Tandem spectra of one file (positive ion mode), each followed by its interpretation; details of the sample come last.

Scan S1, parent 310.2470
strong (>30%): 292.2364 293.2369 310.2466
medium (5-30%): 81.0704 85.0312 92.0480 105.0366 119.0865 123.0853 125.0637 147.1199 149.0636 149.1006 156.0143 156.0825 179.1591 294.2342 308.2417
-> Losses from the precursor: H2O to 292.2364. Low-mass fragments fit 119.0865 C9H11+, 81.0704 C6H9+. Retention 252 s.

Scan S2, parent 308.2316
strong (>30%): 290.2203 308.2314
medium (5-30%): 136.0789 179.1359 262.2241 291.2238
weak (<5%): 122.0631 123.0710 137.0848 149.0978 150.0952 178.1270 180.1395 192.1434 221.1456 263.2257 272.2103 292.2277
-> Losses from the precursor: H2O to 290.2203, CH2O2 to 262.2241. Retention 254 s.

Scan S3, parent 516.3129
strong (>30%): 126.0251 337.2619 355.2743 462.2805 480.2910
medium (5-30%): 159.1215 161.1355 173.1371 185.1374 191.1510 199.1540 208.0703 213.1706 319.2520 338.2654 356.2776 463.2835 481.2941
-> Ion formula probably C26H47NO7P+. This scan alone may not settle the call. Retention 256 s.

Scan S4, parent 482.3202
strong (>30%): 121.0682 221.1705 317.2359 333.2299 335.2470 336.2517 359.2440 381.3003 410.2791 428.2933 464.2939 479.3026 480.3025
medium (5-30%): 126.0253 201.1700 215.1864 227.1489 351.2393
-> Unknown. Retention 261 s.

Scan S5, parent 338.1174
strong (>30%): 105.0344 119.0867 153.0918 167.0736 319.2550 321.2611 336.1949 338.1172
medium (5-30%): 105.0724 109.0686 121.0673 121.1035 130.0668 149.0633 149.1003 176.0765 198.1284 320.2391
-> Low-mass fragments fit 119.0867 C9H11+. Retention 265 s.

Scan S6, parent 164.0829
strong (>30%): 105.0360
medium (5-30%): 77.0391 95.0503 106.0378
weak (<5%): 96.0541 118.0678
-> Ion formula probably C8H10N3O+. Much of the strong signal is not assigned to this ion. Retention 268 s.

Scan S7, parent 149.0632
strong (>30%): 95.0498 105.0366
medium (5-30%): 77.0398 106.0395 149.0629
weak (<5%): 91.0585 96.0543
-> Candidate ion formulas, none certain: C6H13O2S+ 0.61. If C6H13O2S+: fragment formulas: 105.0366 C4H9OS+, 95.0498 C6H7O+, 77.0398 C6H5+. Retention 274 s.

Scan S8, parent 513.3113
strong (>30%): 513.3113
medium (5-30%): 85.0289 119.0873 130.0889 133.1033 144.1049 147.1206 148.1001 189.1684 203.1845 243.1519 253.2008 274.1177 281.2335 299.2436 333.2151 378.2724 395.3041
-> Low-mass fragments fit 85.0289 C4H5O2+. Retention 279 s.

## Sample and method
Species: Homo sapiens
MS platform: maXis
Preparation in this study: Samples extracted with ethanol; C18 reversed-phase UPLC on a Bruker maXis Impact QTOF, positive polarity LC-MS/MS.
Clinical group: healthy late preterm infant
Material: feces
Method: C18 RP-UPLC maXis Impact positive mode
